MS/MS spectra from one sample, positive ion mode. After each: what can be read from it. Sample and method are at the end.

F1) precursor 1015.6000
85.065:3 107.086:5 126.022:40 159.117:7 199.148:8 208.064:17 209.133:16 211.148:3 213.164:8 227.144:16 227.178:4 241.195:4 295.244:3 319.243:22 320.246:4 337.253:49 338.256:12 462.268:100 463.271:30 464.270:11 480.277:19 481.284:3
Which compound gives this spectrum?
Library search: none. Formula: undetermined. Low-mass fragments fit 159.117 C12H15+, 107.086 C8H11+. RT 4.2 min.

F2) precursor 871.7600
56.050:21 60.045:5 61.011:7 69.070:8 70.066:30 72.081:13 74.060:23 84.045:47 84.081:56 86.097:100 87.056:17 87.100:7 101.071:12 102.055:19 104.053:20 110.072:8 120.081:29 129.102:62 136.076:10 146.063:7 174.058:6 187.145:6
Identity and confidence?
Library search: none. Formula: undetermined. Low-mass fragments fit 136.076 C8H10NO+, 129.102 C6H13N2O+, 120.081 C8H10N+, 110.072 C5H8N3+, 102.055 C4H8NO2+, 101.071 C4H9N2O+, 87.056 C3H7N2O+, 86.097 C5H12N+, 84.081 C5H10N+, 84.045 C4H6NO+, 74.060 C3H8NO+, 72.081 C4H10N+, 70.066 C4H8N+, 69.070 C5H9+, 56.050 C3H6N+. Commonly read as 120.081 (phenylalanine immonium), 86.097 (leucine or isoleucine immonium), 84.081 (lysine or pipecolate immonium), though other structures fit. RT 4.2 min.

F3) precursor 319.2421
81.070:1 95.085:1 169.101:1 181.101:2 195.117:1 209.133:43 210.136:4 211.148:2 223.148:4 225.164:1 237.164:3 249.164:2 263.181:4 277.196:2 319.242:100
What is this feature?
Ion formula probably C24H31+. RT 4.2 min.
Fragment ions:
- 319.242 precursor
- 277.196 C21H25+ (loss of C3H6)
- 263.181 C20H23+ (loss of C4H8)
- 249.164 C19H21+ (loss of C5H10)
- 237.164 C18H21+ (loss of C6H10)
- 223.148 C17H19+ (loss of C7H12)
- 211.148 C16H19+ (loss of C8H12)
- 209.133 C16H17+ (loss of C8H14)

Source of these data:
Organism or sample type: Mus musculus
Mass spectrometer: Q Exactive
Method: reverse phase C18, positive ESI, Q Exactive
Extract: methanol-water (1:1)
Project: ABX 3D Mouse Plates 1-16
MassIVE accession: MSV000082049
